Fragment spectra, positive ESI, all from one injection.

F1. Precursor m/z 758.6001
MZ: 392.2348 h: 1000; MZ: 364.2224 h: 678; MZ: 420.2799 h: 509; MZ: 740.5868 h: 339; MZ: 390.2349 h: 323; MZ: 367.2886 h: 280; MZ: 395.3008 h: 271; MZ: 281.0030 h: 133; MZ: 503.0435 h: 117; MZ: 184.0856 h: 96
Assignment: Best ion formula, uncertain: C43H85NO7P+. Elutes at 3790 s.

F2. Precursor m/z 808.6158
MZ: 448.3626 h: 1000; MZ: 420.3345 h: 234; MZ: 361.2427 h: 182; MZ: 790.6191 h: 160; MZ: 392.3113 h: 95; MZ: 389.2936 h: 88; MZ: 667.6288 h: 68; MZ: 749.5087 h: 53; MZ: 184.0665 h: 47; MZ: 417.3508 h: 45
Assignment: Ion formula C47H87NO7P+; adduct and structure open. This scan alone may not settle the call. Elutes at 3810 s.

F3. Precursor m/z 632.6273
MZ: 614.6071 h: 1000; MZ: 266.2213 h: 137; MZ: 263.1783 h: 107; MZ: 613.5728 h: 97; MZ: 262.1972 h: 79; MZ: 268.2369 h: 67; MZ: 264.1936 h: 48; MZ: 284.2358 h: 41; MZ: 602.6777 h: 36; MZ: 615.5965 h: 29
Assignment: Ion formula C42H82NO2+; adduct and structure open. This scan alone may not settle the call. Some main peaks are unassigned, so the spectrum may be mixed. Elutes at 3818 s.

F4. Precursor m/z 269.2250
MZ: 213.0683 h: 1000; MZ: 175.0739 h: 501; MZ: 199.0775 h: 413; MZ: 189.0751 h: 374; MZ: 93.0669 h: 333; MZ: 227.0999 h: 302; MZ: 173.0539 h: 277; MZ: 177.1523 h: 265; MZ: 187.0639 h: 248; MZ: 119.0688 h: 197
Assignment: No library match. No formula scored well. Elutes at 3828 s.

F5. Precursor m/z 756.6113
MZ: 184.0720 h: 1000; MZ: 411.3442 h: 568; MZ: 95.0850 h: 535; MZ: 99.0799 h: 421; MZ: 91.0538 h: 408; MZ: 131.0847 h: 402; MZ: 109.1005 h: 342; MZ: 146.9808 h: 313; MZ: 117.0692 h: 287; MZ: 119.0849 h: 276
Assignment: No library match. Tentative formulas, best first: C44H86NO6S+ (score 0.12, explains 95%). Small ions: 131.0847 C10H11+, 119.0849 C9H11+, 117.0692 C9H9+, 109.1005 C8H13+, 99.0799 C6H11O+, 95.0850 C7H11+, 91.0538 C7H7+. Elutes at 3829 s.

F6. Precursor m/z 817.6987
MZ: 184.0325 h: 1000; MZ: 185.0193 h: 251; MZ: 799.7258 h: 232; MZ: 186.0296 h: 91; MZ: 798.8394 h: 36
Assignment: Best ion formula, uncertain: C47H96N2O6P+. The selected precursor is its M+2 isotope peak. Elutes at 3861 s.

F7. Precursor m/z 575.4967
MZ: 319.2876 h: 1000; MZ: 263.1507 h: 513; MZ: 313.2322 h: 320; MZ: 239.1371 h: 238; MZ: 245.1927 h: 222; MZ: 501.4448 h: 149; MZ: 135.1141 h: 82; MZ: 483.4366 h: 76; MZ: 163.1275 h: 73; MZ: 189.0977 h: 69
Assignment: Ion formula C37H67O4+; adduct and structure open. This scan alone may not settle the call. Some main peaks are unassigned, so the spectrum may be mixed. Elutes at 3876 s.

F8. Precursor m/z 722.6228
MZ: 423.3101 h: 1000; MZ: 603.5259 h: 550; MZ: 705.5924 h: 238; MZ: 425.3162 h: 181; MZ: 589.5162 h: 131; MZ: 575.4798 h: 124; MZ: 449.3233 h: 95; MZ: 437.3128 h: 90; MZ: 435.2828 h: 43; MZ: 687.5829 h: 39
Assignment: Ion formula C44H84NO6+; adduct and structure open. This scan alone may not settle the call. Elutes at 3918 s.

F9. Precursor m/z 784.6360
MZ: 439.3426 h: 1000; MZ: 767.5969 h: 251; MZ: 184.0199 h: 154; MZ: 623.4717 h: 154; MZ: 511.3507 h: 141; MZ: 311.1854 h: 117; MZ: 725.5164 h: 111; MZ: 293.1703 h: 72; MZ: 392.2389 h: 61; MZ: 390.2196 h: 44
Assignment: Best ion formula, uncertain: C49H86NO6+. This scan alone may not settle the call. Elutes at 3924 s.
Peak assignments: 311.1854 C20H25NO2+• | 392.2389 C22H34NO5+ | 439.3426 C29H45NO2+•

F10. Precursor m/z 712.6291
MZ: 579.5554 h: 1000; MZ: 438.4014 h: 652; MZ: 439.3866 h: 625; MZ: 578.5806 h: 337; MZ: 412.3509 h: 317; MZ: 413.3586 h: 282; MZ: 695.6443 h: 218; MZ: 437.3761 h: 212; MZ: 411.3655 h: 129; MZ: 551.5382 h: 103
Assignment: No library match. Tentative formulas, best first: C45H82N3O3+ (score 0.42, explains 78%). Elutes at 3946 s.

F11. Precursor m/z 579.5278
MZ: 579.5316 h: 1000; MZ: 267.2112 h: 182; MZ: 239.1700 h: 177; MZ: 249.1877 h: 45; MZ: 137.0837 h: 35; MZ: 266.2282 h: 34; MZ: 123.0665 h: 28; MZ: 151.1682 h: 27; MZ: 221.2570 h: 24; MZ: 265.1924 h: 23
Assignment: Ion formula C37H71O4+; adduct and structure open. This scan alone may not settle the call. Elutes at 3958 s.

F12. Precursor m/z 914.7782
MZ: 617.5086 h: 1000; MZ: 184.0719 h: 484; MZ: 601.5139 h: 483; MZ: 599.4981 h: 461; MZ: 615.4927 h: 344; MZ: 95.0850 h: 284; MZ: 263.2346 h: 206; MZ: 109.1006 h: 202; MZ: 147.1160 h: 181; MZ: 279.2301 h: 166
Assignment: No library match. No formula scored well. Small ions: 147.1160 C11H15+, 109.1006 C8H13+, 95.0850 C7H11+. Elutes at 3965 s.

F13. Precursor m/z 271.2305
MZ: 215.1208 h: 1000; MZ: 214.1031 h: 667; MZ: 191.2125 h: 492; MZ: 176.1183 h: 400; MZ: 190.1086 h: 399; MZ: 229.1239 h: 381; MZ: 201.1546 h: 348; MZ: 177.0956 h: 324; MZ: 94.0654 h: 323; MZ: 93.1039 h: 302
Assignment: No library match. No formula scored well. Elutes at 4042 s.

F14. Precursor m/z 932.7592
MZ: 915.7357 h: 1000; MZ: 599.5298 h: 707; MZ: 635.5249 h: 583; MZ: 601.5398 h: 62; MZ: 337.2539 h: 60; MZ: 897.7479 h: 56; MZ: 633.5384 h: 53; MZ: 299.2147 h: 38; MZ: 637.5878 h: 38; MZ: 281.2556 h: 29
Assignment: Ion formula C60H102NO6+; adduct and structure open. Class: Glycerolipids. This scan alone may not settle the call. Elutes at 4093 s.
Peak assignments: 633.5384 C40H73O5+ | 635.5249 C42H69NO3+• | 915.7357 C60H99O6+ loss of NH3

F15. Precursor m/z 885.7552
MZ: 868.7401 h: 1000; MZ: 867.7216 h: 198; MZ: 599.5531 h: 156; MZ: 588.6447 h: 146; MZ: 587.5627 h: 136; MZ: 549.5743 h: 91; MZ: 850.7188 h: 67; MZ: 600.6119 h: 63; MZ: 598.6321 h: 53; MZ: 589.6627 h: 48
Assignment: Best ion formula, uncertain: C55H101N2O6+. This ion alone may not settle the call. Elutes at 4107 s.

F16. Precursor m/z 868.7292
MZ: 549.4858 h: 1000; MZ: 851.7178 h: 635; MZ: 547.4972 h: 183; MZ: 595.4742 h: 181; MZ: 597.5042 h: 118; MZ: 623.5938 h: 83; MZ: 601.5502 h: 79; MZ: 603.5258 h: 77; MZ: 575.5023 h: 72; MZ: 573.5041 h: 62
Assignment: Best ion formula, uncertain: C55H98NO6+. Elutes at 4109 s.
Peak assignments: 549.4858 C35H65O4+ | 573.5041 C34H69O6+ | 595.4742 C35H65NO6+• | 597.5042 C36H69O6+ | 601.5502 C40H73O3+ | 623.5938 C40H79O4+

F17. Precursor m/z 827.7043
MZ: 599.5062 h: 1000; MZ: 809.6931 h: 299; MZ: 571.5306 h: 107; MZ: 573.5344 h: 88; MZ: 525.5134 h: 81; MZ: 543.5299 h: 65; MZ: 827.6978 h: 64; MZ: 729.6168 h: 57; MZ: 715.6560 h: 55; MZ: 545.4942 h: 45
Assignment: Best ion formula, uncertain: C53H95O6+. Elutes at 4114 s.

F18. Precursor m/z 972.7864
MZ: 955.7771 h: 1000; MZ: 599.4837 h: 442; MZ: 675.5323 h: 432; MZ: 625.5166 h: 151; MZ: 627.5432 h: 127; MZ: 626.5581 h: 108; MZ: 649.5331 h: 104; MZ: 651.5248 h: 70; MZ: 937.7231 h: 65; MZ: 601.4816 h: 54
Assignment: Best ion formula, uncertain: C63H104NO6+. The selected precursor is its M+2 isotope peak. Elutes at 4134 s.

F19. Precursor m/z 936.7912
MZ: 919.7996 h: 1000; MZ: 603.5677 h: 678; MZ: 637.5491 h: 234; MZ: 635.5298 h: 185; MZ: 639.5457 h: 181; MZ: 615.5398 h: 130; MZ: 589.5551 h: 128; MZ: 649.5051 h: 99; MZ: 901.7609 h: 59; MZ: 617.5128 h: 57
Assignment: Best ion formula, uncertain: C60H106NO6+. Elutes at 4187 s.

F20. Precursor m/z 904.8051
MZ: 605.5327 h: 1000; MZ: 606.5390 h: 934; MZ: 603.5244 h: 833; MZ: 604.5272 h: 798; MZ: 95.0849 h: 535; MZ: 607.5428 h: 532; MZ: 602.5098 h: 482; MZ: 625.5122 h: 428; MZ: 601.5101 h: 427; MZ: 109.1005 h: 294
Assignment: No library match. No formula scored well. Small ions: 109.1005 C8H13+, 95.0849 C7H11+. Elutes at 4221 s.

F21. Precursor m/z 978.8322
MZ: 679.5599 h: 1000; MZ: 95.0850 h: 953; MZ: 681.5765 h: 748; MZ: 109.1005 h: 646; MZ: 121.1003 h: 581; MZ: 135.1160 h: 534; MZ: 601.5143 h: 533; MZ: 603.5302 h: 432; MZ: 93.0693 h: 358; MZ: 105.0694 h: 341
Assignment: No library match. No formula scored well. Small ions: 135.1160 C10H15+, 121.1003 C9H13+, 109.1005 C8H13+, 105.0694 C8H9+, 95.0850 C7H11+, 93.0693 C7H9+. Elutes at 4235 s.

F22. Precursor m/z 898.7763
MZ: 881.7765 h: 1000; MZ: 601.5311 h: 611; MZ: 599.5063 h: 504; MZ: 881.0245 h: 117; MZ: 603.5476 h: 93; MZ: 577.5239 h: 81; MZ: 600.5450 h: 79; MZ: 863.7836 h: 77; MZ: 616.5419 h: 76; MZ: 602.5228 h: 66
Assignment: Best ion formula, uncertain: C57H104NO6+. Class: Glycerolipids. Elutes at 4239 s.
Peak assignments: 881.7765 C57H103NO5+•

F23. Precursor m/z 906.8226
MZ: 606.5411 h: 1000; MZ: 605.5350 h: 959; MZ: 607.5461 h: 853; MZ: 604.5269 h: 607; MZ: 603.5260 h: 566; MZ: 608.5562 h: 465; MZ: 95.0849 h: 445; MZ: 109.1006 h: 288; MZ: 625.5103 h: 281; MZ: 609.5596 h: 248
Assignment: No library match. No formula scored well. Small ions: 109.1006 C8H13+, 95.0849 C7H11+. Elutes at 4256 s.

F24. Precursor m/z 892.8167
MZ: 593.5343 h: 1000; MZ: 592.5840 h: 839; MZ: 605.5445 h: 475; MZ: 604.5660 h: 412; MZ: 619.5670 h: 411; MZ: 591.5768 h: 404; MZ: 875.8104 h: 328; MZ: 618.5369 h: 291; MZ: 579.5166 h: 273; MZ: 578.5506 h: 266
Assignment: Best ion formula, uncertain: C56H108NO6+. The selected precursor is its M+2 isotope peak. Elutes at 4266 s.

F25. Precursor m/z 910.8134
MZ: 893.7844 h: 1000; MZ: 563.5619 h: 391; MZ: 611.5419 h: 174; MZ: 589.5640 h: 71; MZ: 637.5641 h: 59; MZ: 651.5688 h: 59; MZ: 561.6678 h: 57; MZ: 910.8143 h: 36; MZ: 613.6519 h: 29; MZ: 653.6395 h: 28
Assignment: Ion formula C59H108NO5+; adduct and structure open. This ion alone may not settle the call. Elutes at 4272 s.

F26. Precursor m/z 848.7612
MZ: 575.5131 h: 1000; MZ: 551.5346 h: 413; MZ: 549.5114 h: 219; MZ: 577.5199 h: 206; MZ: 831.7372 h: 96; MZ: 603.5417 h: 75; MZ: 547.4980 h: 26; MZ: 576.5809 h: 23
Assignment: Best ion formula, uncertain: C53H102NO6+. Elutes at 4276 s.

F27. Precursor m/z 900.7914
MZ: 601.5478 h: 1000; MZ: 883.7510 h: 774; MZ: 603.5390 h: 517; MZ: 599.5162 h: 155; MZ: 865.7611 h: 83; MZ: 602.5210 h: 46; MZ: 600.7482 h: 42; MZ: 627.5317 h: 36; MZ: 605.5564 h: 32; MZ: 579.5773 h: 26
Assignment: Best ion formula, uncertain: C55H107NNaO6+. This ion alone may not settle the call. Elutes at 4303 s.
Peak assignments: 601.5478 C38H74NaO3+

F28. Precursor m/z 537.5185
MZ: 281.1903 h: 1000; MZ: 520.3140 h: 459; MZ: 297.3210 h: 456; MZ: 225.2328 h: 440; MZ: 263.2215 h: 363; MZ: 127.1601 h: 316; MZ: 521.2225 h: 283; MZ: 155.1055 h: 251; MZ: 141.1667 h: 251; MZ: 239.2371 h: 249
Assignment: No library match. No formula scored well. Small ions: 155.1055 C9H15O2+. Elutes at 4318 s.

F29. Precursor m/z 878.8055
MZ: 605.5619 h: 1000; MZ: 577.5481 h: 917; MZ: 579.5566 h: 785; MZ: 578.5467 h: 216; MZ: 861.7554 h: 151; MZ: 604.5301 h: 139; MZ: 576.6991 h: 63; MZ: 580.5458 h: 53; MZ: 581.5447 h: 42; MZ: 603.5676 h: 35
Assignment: Best ion formula, uncertain: C55H108NO6+. Elutes at 4323 s.

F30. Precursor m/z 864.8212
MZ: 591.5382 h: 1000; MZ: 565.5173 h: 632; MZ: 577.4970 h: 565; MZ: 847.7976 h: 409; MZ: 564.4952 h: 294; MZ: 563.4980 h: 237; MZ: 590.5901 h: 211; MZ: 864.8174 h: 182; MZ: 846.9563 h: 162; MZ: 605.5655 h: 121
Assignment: Best ion formula, uncertain: C55H108NO5+. The selected precursor is its M+2 isotope peak. Elutes at 4323 s.

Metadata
Species: Mus musculus
Material: lung
Method: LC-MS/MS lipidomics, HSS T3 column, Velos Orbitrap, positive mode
Strain: C57BL/6J
Title: Lipidomics reveals dramatic lipid compositional changes in the maturing postnatal lung
